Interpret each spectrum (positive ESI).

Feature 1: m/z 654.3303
pk 111.0489 0.04
pk 153.1885 0.03
pk 184.0724 0.13 (C5H15NO4P+)
pk 199.8755 0.04
pk 369.1850 0.05
pk 374.4009 0.04
pk 393.0842 0.08
pk 447.0953 0.03
pk 449.8870 0.03
pk 450.8274 0.04
pk 455.6573 0.04
pk 469.0855 0.07
pk 485.4927 0.04
pk 525.1904 0.13
pk 526.1650 0.04
pk 571.9758 0.04
pk 581.2431 1.00 (C29H43O8P2+ loss of C4H11N)
pk 637.3040 0.31 (C33H51O8P2+ loss of NH3)
Annotation?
Best ion formula, uncertain: C33H54NO8P2+. Estimated probability 0.58. Retention 8.0 min.
Chance of each structure for C33H50O8P2 [M+NH4]+: CC(C)(C)c1ccc(OP2(=O)OCC3(CO2)COP(=O)(Oc2ccc(C(C)(C)C)cc2C(C)(C)C)OC3)c(C(C)(C)C)c1, p=0.32 | not listed, p=0.68

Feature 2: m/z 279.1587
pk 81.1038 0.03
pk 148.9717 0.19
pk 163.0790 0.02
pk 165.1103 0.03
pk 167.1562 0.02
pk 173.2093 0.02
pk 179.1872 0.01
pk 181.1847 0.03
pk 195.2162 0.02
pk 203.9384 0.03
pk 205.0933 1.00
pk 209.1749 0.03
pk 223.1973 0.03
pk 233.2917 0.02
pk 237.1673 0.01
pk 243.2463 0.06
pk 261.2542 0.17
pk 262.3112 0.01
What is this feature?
Composition C16H23O4+; not identified further. This scan alone may not settle the call. Much of the strong signal is not assigned to this ion. Retention 8.3 min.

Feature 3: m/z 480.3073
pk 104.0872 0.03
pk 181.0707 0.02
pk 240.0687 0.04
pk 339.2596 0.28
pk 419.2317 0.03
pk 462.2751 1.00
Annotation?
Best ion formula, uncertain: C23H47NO7P+. This scan alone may not settle the call. Estimated probability 0.70. Retention 8.1 min.

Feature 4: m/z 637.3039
pk 147.1170 0.01
pk 239.0468 0.01
pk 337.0238 0.06 (C11H15O8P2+)
pk 393.0864 0.16 (C15H23O8P2+)
pk 469.1179 0.04 (C21H27O8P2+)
pk 525.1803 0.37 (C25H35O8P2+)
pk 581.2426 1.00 (C29H43O8P2+ loss of C4H8)
pk 637.3056 0.13 (C33H51O8P2+ (precursor))
Annotation?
Best ion formula, uncertain: C33H51O8P2+. Another ion of the same compound would help confirm this. Estimated probability 0.71. Retention 8.0 min.

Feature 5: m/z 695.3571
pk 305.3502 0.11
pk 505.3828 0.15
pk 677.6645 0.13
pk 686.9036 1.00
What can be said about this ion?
Best ion formula, uncertain: C35H57N2O8P2+. Another ion of the same compound would help confirm this. Much of the strong signal is not assigned to this ion. Retention 8.0 min.

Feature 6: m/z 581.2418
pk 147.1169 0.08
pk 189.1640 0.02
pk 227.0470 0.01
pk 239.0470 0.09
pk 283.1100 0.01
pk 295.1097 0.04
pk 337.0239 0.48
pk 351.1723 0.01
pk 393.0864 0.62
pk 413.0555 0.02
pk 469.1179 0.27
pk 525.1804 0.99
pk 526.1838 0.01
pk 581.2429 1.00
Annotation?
Ranked ion formulas (unconfirmed): C29H43O8P2+ (score 0.20, explains 98%). Losses from the precursor: C4H8 to 525.1804. By mass alone: 147.1169 C11H15+. Retention 8.0 min.

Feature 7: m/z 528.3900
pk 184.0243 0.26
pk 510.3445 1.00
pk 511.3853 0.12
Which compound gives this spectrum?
Best ion formula, uncertain: C29H54NO7+. This scan alone may not settle the call. Much of the strong signal is not assigned to this ion. Retention 7.9 min.

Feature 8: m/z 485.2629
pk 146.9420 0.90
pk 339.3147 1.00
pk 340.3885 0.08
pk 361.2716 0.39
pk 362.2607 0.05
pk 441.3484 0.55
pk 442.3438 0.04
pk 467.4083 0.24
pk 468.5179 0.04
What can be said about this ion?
Composition C23H43NaO7P+; not identified further. This scan alone may not settle the call. Retention 8.0 min.

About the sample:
Mass spectrometer: LTQ Velos ETD
Study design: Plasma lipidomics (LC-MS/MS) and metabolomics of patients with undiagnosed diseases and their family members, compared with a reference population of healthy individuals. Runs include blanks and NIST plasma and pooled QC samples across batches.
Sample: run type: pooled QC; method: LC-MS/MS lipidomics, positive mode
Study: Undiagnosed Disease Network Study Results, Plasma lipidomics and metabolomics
